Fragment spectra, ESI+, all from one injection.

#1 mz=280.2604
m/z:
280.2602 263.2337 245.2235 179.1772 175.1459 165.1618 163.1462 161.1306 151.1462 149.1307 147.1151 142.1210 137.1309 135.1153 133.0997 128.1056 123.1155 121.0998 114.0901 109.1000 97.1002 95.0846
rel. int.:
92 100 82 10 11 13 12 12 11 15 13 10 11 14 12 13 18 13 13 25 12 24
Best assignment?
Losses from the precursor: NH3 to 263.2337, H2O + NH3 to 245.2235. RT = 1296 s

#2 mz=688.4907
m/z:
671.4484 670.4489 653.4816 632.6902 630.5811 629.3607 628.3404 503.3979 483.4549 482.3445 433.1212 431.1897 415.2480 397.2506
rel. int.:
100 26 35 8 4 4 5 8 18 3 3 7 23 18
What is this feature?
Best ion formula, uncertain: C37H71NO8P+. This scan alone may not settle the call. RT = 1527 s

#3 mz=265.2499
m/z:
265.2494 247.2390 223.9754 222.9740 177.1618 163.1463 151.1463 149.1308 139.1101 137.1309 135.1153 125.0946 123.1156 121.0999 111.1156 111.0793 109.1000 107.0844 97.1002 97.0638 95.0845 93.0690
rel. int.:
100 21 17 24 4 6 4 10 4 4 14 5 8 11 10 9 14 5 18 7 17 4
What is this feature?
Losses from the precursor: H2O to 247.2390. By mass alone: 93.0690 C7H9+. RT = 1505 s

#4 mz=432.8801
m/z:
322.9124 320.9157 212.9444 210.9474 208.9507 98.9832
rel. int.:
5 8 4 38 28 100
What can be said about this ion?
Reads as inorganic or metal-containing ion. Estimated probability 0.80. RT = 1535 s

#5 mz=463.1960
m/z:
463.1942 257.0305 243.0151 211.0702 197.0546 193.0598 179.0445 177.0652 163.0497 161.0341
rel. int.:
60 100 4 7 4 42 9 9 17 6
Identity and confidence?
Tentative formulas, best first: C18H32N4O8P+ 0.12. RT = 1301 s

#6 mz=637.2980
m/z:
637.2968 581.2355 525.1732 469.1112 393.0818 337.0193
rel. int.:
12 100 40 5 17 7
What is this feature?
Losses from the precursor: C4H8 to 581.2355. Tentative formulas, best first: C34H46NaO10+ 0.37. RT = 1451 s

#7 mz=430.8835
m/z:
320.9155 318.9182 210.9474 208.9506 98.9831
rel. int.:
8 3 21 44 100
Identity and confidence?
Reads as inorganic or metal-containing ion. Estimated probability 0.80. RT = 1446 s

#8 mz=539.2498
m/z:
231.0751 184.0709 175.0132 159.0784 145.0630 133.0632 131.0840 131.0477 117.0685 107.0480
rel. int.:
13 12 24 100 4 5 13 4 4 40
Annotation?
[M+Na]+ of C29H35F3N2O3, probably Siponimod, CCc1cc(C(C)=NOCc2ccc(C3CCCCC3)c(C(F)(F)F)c2)ccc1CN1CC(C(=O)O)C1. Likely class: Benzene and substituted derivatives. This scan alone may not settle the call. Estimated probability 0.89. RT = 1503 s.
Peak formulas, by exact mass: 133.0632: C7H10NaO+
Candidates for C29H35F3N2O3 [M+Na]+, with the chance of each: Siponimod, CCc1cc(C(C)=NOCc2ccc(C3CCCCC3)c(C(F)(F)F)c2)ccc1CN1CC(C(=O)O)C1 89%; not listed 11%

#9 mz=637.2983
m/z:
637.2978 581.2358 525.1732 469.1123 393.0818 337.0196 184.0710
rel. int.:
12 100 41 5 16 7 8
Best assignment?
Losses from the precursor: C4H8 to 581.2358. Tentative formulas, best first: C34H46NaO10+ 0.39. RT = 1516 s

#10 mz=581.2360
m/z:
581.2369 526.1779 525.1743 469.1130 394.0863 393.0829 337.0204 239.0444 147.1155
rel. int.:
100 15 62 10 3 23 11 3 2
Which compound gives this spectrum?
Losses from the precursor: C4H8 to 525.1743. Tentative formulas, best first: C30H38NaO10+ 0.60. The first would be C30H38O10 as [M+Na]+. Assuming C30H38NaO10+: main product ions: 525.1743 C26H30NaO10+, 469.1130 C22H22NaO10+, 393.0829 C18H17O10+, 337.0204 C14H9O10+. RT = 1394 s

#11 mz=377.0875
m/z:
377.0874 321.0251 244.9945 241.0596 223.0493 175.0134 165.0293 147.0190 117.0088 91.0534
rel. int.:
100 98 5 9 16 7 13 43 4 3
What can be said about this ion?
Losses from the precursor: C4H8 to 321.0251. RT = 1262 s

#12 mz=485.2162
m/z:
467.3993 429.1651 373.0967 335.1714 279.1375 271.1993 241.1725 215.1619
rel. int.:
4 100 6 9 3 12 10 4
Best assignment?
Best ion formula, uncertain: C25H34NaO8+. This scan alone may not settle the call. RT = 1356 s

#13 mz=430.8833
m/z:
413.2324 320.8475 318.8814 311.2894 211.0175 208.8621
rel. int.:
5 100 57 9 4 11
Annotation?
Reads as inorganic or metal-containing ion. This scan alone may not settle the call. Estimated probability 0.67. RT = 1375 s

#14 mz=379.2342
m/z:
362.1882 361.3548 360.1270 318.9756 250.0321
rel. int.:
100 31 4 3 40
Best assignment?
Best ion formula, uncertain: C19H31N4O4+. Much of the strong signal is not assigned to this ion. RT = 1245 s

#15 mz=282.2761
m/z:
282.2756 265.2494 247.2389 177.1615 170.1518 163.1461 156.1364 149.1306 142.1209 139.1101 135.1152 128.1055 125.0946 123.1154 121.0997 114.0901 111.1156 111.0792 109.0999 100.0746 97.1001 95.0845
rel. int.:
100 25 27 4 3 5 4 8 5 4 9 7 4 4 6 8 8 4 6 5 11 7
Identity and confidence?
Losses from the precursor: NH3 to 265.2494, H2O + NH3 to 247.2389. RT = 1467 s

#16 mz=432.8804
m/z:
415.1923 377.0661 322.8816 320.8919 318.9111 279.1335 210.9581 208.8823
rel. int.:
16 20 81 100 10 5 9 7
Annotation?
Reads as inorganic or metal-containing ion. This scan alone may not settle the call. Estimated probability 0.78. RT = 1361 s

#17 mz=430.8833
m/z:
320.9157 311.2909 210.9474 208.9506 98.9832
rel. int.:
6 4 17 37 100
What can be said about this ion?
Reads as inorganic or metal-containing ion. Estimated probability 0.80. RT = 1532 s

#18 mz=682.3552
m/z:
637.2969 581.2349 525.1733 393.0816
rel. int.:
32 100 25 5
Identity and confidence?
Losses from the precursor: C2H7N to 637.2969. Tentative formulas, best first: C31H57NO13P+ 0.23. RT = 1395 s

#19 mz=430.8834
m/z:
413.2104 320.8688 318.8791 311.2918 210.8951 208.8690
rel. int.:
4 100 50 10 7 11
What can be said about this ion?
Reads as inorganic or metal-containing ion. Estimated probability 0.65. RT = 1314 s

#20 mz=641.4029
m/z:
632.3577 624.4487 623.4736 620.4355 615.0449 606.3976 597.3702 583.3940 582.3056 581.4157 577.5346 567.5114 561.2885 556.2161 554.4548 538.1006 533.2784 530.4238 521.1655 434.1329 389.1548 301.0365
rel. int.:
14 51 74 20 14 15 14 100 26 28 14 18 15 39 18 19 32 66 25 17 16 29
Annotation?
Best ion formula, uncertain: C36H58NaO8+. Much of the strong signal is not assigned to this ion. RT = 1347 s

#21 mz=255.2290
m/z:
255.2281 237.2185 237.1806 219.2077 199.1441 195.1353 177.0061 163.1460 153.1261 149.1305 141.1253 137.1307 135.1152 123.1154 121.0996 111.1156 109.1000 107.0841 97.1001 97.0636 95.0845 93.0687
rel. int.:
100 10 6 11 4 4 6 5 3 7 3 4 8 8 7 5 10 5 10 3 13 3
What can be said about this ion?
Losses from the precursor: H2O to 237.2185, 2 H2O to 219.2077. RT = 1302 s

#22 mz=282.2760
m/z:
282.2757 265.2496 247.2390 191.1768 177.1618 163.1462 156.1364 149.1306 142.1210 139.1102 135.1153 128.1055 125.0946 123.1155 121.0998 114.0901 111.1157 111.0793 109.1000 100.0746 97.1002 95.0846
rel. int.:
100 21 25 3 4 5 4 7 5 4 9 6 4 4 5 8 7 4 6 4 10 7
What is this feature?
Losses from the precursor: NH3 to 265.2496, H2O + NH3 to 247.2390. RT = 1529 s

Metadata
Sample origin: Homo sapiens
Acquired on: LTQ Orbitrap Velos
Preparation in this study: MPLEx chloroform/methanol extraction of cell monolayers; lipid (organic) phase analysed by LC-MS/MS on an LTQ Orbitrap Velos, positive mode, C18 (HSST3) column.
Study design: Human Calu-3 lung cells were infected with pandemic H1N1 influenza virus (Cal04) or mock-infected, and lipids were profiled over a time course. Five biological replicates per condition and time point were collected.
Sample metadata: extract: MPLEx chloroform/methanol, organic phase (lipids); time: 48 h; strain: Calu-3; method: lipidomics LC-MS/MS, positive mode, C18 column, LTQ Orbitrap Velos; treatment: mock infection; material: cultured lung cells, lipid extract
Dataset: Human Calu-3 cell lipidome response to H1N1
